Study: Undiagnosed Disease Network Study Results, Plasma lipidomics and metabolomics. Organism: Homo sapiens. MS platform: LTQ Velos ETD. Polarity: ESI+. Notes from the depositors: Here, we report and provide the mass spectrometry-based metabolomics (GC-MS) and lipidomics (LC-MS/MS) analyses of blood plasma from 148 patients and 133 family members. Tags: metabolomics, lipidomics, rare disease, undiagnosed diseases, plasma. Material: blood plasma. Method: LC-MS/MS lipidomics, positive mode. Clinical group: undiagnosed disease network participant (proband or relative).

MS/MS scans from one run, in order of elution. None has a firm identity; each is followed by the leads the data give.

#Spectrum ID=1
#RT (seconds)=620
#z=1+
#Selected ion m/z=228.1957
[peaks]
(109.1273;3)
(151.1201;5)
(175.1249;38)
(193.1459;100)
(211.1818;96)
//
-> Composition C13H26NO2+; not identified further. This scan alone may not settle the call. Much of the strong signal is not assigned to this ion.

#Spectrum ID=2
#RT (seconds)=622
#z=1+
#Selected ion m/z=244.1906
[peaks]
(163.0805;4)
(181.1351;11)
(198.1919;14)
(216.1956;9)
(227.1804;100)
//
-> Composition C13H26NO3+; not identified further. This scan alone may not settle the call. Much of the strong signal is not assigned to this ion.

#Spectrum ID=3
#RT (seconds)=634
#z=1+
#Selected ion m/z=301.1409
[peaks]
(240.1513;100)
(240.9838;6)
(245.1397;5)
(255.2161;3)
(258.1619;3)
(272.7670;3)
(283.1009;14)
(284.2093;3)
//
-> Composition C16H22NaO4+; not identified further. This ion alone may not settle the call. Much of the strong signal is not assigned to this ion.

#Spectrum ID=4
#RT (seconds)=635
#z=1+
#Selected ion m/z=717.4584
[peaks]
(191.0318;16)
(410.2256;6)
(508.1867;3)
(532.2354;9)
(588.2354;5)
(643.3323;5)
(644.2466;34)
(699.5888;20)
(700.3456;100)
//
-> Best ion formula, uncertain: C42H61N4O6+. This scan alone may not settle the call. Much of the strong signal is not assigned to this ion.

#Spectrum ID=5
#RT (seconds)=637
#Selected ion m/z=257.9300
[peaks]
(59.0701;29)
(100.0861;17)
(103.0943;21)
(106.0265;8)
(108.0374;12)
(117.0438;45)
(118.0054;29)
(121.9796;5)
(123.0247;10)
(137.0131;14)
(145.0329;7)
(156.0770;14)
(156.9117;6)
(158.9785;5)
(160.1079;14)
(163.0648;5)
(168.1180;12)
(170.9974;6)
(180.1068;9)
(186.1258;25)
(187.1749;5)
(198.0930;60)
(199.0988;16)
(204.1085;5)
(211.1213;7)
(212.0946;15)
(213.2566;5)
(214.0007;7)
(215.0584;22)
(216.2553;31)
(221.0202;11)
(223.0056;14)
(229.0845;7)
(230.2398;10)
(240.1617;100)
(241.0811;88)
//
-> No annotation.

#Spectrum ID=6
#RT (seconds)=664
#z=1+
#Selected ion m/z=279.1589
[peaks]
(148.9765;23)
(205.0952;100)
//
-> Composition C16H23O4+; not identified further. This scan alone may not settle the call. Much of the strong signal is not assigned to this ion.

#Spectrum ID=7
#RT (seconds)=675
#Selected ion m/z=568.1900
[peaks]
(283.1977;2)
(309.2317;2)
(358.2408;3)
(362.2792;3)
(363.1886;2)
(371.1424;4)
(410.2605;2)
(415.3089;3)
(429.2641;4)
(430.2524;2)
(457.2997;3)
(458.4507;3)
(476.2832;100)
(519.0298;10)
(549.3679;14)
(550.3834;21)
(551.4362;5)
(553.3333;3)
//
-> Reads as siloxane background ion. This scan alone may not settle the call. Confidence 0.92.

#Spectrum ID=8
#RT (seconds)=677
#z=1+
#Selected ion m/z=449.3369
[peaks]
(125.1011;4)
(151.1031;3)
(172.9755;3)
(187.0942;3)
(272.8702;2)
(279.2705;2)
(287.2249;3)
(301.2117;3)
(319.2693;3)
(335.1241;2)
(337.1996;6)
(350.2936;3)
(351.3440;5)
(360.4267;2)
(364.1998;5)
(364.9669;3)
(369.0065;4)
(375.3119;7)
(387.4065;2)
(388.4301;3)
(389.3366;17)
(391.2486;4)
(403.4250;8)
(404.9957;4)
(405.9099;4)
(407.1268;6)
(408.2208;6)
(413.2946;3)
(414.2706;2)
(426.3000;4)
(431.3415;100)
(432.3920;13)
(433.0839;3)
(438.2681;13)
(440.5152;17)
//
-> Best ion formula, uncertain: C26H45N2O4+. This scan alone may not settle the call. Much of the strong signal is not assigned to this ion.

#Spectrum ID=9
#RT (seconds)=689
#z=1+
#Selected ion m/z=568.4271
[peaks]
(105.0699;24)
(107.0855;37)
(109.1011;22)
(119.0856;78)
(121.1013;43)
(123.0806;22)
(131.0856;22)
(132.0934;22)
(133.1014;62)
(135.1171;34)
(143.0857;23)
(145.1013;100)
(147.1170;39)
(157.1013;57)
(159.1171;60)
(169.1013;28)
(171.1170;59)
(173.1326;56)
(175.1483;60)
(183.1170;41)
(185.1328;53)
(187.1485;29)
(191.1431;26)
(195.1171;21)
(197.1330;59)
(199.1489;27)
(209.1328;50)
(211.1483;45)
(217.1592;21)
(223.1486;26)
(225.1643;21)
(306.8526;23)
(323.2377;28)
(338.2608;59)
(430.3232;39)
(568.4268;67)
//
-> Low-mass fragments fit 173.1326 C13H17+, 171.1170 C13H15+, 169.1013 C13H13+, 159.1171 C12H15+, 157.1013 C12H13+, 147.1170 C11H15+, 145.1013 C11H13+, 143.0857 C11H11+, 135.1171 C10H15+, 133.1014 C10H13+, 131.0856 C10H11+, 123.0806 C8H11O+, 121.1013 C9H13+, 119.0856 C9H11+, 109.1011 C8H13+, 107.0855 C8H11+, 105.0699 C8H9+. Candidate ion formulas, none certain: C36H59NO2P+, score 0.16.

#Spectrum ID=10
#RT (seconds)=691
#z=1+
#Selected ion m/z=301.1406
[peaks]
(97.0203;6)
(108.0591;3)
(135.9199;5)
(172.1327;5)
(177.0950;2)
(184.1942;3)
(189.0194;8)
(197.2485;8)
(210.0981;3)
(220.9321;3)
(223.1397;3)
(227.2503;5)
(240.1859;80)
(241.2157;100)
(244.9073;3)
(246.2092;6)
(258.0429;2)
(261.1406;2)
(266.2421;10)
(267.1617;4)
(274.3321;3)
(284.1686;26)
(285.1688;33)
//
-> Best ion formula, uncertain: C16H22NaO4+. This scan alone may not settle the call. Much of the strong signal is not assigned to this ion.

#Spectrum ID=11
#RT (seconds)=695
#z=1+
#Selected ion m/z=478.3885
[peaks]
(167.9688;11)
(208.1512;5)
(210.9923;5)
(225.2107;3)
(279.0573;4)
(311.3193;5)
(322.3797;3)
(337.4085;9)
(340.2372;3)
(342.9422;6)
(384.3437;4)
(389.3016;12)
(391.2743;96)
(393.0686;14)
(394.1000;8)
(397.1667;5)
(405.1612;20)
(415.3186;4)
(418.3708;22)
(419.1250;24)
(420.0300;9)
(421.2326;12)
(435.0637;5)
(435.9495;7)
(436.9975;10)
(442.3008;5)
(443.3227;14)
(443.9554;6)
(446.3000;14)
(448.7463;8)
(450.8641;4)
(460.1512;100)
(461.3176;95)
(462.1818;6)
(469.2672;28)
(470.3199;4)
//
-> Composition C29H52NO4+; not identified further. This scan alone may not settle the call. Much of the strong signal is not assigned to this ion.

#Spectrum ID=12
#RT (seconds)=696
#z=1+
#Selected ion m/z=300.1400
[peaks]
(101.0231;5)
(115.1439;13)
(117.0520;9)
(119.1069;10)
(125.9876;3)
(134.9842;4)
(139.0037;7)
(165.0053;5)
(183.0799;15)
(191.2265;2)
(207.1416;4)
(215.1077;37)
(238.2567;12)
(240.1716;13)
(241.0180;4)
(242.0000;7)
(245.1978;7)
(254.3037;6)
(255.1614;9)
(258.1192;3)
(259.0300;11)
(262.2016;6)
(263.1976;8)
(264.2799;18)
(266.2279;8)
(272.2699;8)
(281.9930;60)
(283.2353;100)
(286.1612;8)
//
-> Best ion formula, uncertain: C10H18N7O4+. This scan alone may not settle the call. Much of the strong signal is not assigned to this ion.

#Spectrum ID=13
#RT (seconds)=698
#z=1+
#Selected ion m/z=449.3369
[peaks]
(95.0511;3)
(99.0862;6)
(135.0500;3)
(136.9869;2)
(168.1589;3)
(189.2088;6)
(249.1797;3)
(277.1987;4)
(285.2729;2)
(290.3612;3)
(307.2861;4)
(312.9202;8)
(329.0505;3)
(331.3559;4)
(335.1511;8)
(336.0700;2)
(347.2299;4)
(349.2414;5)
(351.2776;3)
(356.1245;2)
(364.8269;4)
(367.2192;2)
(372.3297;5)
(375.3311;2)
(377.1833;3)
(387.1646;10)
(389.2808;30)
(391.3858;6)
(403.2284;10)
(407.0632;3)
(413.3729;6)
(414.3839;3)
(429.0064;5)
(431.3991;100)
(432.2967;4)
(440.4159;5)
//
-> Best ion formula, uncertain: C26H45N2O4+. This scan alone may not settle the call. Much of the strong signal is not assigned to this ion.

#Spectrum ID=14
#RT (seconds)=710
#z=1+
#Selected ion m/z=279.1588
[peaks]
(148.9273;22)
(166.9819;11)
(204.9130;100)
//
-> Best ion formula, uncertain: C16H23O4+. Much of the strong signal is not assigned to this ion.

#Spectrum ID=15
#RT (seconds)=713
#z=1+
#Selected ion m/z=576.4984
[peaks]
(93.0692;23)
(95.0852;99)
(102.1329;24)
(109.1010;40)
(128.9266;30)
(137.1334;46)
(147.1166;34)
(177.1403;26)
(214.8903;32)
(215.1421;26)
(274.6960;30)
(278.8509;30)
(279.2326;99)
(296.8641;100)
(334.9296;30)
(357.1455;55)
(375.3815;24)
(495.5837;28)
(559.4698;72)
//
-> Best ion formula, uncertain: C36H66NO4+.

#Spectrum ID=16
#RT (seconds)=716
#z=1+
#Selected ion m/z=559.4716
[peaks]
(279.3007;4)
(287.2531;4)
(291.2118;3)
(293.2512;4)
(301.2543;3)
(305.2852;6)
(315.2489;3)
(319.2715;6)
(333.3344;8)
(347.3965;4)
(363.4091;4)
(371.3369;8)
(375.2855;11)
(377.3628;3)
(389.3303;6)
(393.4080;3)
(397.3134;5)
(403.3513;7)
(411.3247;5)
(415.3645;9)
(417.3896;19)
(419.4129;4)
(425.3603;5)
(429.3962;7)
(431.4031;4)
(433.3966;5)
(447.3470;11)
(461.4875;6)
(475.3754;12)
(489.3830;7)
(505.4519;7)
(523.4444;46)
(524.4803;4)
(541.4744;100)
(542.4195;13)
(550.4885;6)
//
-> Best ion formula, uncertain: C36H63O4+. This scan alone may not settle the call. Much of the strong signal is not assigned to this ion.
